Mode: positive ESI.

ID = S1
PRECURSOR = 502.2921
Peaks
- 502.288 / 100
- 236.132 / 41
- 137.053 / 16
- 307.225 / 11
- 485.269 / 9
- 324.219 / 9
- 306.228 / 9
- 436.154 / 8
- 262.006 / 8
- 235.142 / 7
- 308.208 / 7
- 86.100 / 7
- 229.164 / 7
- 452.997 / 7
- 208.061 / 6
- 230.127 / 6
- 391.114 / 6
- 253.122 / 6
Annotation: Best ion formula, uncertain: C27H40N3O6+. This scan alone may not settle the call. tR 2.7 min.
Peaks:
  208.061 C10H10NO4+
  230.127 C13H16N3O+
  253.122 C17H17O2+
  306.228 C15H32NO5+ (loss of C12H8N2O)
  308.208 C14H30NO6+ (loss of C13H10N2)
  485.269 C27H37N2O6+ (loss of NH3)
  502.288 precursor

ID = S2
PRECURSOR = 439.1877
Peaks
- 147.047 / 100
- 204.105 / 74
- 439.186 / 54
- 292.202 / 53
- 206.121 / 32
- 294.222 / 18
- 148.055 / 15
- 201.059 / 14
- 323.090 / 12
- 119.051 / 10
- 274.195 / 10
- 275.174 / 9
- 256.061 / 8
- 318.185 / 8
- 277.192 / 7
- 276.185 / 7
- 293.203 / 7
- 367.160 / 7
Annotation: Best ion formula, uncertain: C24H27N2O6+. This scan alone may not settle the call. Some main peaks are unassigned, so the spectrum may be mixed. tR 2.8 min.

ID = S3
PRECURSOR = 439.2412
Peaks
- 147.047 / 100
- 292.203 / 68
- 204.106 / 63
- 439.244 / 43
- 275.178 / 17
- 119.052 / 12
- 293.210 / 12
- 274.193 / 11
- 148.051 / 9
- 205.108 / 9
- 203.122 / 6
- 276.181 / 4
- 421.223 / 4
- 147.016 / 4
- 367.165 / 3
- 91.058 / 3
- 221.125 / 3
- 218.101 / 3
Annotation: Best ion formula, uncertain: C25H32N3O4+. The selected precursor is its M+1 isotope peak. tR 2.8 min.

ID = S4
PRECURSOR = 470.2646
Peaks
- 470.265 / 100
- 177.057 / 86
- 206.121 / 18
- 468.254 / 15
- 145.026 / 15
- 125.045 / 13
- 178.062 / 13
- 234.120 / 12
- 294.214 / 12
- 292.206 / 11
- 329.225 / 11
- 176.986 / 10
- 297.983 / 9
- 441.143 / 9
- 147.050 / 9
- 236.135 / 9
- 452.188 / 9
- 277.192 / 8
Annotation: Best ion formula, uncertain: C26H36N3O5+. tR 2.8 min.
Peaks:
  125.045 C3H9O5+
  277.192 C16H25N2O2+ (loss of C10H11NO3)
  292.206 C21H26N+ (loss of C5H10N2O5)
  470.265 precursor

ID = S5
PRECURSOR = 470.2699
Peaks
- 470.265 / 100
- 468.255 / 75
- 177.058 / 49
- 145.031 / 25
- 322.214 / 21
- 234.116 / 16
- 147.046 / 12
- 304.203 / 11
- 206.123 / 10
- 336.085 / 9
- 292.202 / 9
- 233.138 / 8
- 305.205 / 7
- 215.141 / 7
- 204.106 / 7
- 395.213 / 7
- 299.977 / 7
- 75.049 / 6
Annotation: Ion C26H36N3O5+, likely [M+H]+ of C26H35N3O5; structure open. This scan alone may not settle the call. tR 2.8 min.
Peaks:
  147.046 C9H7O2+
  233.138 C11H21O5+
  292.202 C16H26N3O2+ (loss of C10H10O3)
  304.203 C17H26N3O2+ (loss of C9H10O3)
  305.205 C14H29N2O5+ (loss of C12H7N)
  470.265 precursor

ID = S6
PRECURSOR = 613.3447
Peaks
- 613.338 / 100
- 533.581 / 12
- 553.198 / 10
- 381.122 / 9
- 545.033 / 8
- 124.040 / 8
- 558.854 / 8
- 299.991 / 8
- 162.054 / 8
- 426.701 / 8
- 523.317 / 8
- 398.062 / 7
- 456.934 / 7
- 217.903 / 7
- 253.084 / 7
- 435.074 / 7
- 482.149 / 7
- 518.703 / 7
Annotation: Ion formula C26H54NaO14+; adduct and structure open. This ion alone may not settle the call. tR 2.8 min.

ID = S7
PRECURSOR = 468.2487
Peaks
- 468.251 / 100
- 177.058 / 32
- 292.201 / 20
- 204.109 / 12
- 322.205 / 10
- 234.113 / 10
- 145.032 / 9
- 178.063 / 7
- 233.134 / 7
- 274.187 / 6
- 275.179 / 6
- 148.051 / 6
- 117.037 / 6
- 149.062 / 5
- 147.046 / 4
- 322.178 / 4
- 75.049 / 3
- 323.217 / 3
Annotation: Ion C26H34N3O5+, likely [M+H]+ of C26H33N3O5; structure open. tR 2.8 min.
Ranked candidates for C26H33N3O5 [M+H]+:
  21% COc1cc(C=CC(=O)NCCCNCCCCNC(=O)C=Cc2ccc(O)cc2)ccc1O
  7% COc1cc(C=CC(=O)N(CCCCN)CCCNC(=O)C=Cc2ccc(O)cc2)ccc1O
  5% COc1cc(C=CC(=O)N(CCCN)CCCCNC(=O)C=Cc2ccc(O)cc2)ccc1O
  67% not listed
Peaks:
  148.051 C7H6N3O+
  233.134 C18H17+
  234.113 C13H16NO3+
  275.179 C21H23+ (loss of C5H11N3O5)
  292.201 C16H26N3O2+ (loss of C10H8O3)
  468.251 precursor

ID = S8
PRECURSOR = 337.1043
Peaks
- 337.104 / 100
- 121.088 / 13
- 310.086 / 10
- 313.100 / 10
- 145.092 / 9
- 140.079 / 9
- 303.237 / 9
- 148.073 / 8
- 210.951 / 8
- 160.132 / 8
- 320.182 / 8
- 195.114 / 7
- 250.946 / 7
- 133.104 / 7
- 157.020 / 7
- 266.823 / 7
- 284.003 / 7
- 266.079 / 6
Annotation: Ion formula C18H18NaO5+; adduct and structure open. This ion alone may not settle the call. tR 2.9 min.

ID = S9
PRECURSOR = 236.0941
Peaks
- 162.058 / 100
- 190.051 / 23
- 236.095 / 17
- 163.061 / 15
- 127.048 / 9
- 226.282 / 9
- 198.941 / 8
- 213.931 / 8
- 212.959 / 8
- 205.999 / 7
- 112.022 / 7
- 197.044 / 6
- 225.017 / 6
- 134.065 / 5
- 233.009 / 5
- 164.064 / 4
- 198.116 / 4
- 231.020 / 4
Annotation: Ion formula C12H14NO4+; adduct and structure open. This scan alone may not settle the call. Some main peaks are unassigned, so the spectrum may be mixed. tR 2.9 min.

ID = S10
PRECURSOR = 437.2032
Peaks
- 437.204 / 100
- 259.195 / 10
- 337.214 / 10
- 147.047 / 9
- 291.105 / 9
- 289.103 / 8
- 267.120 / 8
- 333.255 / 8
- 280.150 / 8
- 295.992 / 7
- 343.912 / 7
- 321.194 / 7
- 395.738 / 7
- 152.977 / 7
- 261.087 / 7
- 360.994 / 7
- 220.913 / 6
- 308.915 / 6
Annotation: Best ion formula, uncertain: C23H30N2NaO5+. This scan alone may not settle the call. tR 3.0 min.

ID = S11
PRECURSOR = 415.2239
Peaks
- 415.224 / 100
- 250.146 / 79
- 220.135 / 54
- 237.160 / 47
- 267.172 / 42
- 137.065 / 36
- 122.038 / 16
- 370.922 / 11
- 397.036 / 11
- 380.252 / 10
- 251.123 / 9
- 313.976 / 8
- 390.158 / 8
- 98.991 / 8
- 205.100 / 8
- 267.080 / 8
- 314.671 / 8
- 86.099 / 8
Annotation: Best ion formula, uncertain: C23H31N2O5+. This scan alone may not settle the call. tR 3.0 min.
Peaks:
  205.100 C16H13+
  220.135 C13H18NO2+ (loss of C10H13NO3)
  237.160 C13H21N2O2+ (loss of C10H10O3)
  415.224 precursor

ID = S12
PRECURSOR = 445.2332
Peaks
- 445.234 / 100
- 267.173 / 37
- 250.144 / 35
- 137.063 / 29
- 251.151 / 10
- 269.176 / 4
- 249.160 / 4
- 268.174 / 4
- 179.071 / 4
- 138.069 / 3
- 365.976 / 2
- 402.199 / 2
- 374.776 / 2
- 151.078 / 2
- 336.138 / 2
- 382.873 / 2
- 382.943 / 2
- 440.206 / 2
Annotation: Tentatively JBIR-94, COc1cc(CCC(=O)NCCCCNC(=O)CCc2ccc(O)c(OC)c2)ccc1O (C24H32N2O6, [M+H]+). tR 3.1 min.
Ranked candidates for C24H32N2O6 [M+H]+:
  63% JBIR-94, COc1cc(CCC(=O)NCCCCNC(=O)CCc2ccc(O)c(OC)c2)ccc1O
  37% not listed
Peaks:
  179.071 C10H11O3+
  249.160 C14H21N2O2+ (loss of C10H12O4)
  250.144 C14H20NO3+ (loss of C10H13NO3)
  251.151 C11H23O6+ (loss of C13H10N2)
  267.173 C19H23O+ (loss of C5H10N2O5)
  445.234 precursor

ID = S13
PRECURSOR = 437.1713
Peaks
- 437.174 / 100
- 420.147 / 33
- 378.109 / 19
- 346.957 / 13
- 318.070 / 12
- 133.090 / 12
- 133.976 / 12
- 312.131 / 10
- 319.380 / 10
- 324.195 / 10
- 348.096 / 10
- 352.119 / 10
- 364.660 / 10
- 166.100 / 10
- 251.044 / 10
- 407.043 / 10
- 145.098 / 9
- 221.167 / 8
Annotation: Best ion formula, uncertain: C24H25N2O6+. This scan alone may not settle the call. tR 3.2 min.

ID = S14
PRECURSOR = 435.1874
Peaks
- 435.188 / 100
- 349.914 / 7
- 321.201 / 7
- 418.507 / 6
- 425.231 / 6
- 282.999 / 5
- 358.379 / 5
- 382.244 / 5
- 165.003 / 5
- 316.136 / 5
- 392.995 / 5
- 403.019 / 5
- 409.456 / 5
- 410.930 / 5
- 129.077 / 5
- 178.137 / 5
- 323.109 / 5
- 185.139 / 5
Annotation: Ion formula C23H28N2NaO5+; adduct and structure open. This ion alone may not settle the call. tR 3.3 min.

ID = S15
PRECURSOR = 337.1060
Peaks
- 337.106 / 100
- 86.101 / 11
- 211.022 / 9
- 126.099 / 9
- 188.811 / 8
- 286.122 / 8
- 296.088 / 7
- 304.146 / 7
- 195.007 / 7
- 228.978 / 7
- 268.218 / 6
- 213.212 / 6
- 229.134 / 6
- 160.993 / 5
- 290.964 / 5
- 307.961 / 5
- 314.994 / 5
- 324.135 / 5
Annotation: Ion formula C18H18NaO5+; adduct and structure open. This ion alone may not settle the call. tR 3.3 min.

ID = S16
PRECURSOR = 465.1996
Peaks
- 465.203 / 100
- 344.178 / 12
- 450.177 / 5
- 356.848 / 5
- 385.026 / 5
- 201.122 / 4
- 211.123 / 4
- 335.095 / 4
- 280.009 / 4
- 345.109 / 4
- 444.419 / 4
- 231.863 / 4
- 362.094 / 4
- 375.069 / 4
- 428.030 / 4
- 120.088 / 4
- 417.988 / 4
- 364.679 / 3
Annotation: Ion formula C24H30N2NaO6+; adduct and structure open. This ion alone may not settle the call. tR 3.3 min.

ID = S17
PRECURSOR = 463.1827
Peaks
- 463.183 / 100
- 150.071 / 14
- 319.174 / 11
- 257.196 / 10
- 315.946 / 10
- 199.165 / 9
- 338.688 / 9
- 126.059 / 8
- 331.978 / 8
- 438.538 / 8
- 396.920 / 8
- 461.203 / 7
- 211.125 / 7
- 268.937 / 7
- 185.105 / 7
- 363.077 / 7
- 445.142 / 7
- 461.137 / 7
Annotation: Best ion formula, uncertain: C24H28N2NaO6+. This scan alone may not settle the call. tR 3.4 min.

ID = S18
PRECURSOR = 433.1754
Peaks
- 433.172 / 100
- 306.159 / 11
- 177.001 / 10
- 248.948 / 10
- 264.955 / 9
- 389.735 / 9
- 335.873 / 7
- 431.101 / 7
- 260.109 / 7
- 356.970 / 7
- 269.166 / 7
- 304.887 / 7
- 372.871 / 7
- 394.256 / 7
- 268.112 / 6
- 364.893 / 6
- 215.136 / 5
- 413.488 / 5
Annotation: Best ion formula, uncertain: C23H26N2NaO5+. This ion alone may not settle the call. tR 3.4 min.

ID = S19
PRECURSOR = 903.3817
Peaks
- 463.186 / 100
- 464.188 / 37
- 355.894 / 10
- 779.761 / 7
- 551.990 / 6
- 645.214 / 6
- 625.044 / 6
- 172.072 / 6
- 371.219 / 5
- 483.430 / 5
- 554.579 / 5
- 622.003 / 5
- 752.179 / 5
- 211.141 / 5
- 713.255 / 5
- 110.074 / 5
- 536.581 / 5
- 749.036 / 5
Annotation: Likely Diferuloyl putrescine, COc1cc(C=CC(=O)NCCCCNC(=O)C=Cc2ccc(O)c(OC)c2)ccc1O (C24H28N2O6, [2M+Na]+). This ion alone may not settle the call. tR 3.5 min.

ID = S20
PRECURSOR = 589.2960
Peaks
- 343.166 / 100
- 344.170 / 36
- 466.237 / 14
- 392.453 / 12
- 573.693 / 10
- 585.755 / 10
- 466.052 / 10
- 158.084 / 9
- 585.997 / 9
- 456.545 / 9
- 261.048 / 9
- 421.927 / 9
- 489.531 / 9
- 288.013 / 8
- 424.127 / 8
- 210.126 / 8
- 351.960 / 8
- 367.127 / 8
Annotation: Ion C33H39N4O6+, likely [M+H]+ of C33H38N4O6; structure open. The selected precursor is its M+2 isotope peak. tR 3.5 min.

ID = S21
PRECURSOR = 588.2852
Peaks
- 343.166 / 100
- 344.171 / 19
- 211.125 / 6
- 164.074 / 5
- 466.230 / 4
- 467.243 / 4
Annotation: Ion C33H39N4O6+, likely [M+H]+ of C33H38N4O6; structure open. The selected precursor is its M+1 isotope peak. tR 3.6 min.

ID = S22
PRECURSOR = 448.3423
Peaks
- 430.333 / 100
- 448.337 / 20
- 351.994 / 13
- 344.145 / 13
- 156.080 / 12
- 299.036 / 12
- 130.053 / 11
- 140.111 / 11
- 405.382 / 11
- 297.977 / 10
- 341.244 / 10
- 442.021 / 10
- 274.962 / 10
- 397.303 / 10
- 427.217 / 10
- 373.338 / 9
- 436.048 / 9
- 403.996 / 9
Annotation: Best ion formula, uncertain: C27H46NO4+. tR 3.7 min.
Peaks:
  156.080 C11H10N+
  430.333 C27H44NO3+ (loss of H2O)
  448.337 precursor

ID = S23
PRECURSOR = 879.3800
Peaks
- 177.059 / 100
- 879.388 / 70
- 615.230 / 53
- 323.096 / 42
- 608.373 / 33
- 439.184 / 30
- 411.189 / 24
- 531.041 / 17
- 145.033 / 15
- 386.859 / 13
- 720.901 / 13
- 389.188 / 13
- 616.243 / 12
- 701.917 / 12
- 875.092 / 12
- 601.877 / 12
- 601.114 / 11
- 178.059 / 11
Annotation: Best ion formula, uncertain: C48H55N4O12+. This scan alone may not settle the call. tR 3.8 min.
Peaks:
  601.114 C30H21N2O12+
  879.388 precursor

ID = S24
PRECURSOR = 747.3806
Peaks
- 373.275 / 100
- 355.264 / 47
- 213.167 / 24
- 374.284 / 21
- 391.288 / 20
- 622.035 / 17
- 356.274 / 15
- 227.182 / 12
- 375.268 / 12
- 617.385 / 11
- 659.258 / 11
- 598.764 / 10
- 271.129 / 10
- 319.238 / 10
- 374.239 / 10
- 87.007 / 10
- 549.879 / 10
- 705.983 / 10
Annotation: Ion formula C36H59O16+; adduct and structure open. Class: Steroids and steroid derivatives. This scan alone may not settle the call. tR 3.9 min.
Peaks:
  87.007 C3H3O3+
  355.264 C24H35O2+
  373.275 C24H37O3+
  375.268 C27H35O+
  391.288 C24H39O4+
  617.385 C32H57O11+ (loss of C4H2O5)

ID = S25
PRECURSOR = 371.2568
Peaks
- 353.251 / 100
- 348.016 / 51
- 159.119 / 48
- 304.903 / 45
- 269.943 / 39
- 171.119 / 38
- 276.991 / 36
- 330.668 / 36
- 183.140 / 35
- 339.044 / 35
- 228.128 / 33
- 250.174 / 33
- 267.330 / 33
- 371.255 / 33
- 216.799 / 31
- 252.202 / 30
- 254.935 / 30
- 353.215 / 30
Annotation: Ion formula C24H35O3+; adduct and structure open. This scan alone may not settle the call. Some main peaks are unassigned, so the spectrum may be mixed. tR 3.9 min.

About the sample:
Organism or sample type: Homo sapiens
Mass spectrometer: impact
This injection: method: C18 reverse phase, ESI positive, Maxis Impact HD; time: day 0; material: feces; extract: ethanol-water (9:1); clinical group: healthy
Dataset: Malawi Legume Study
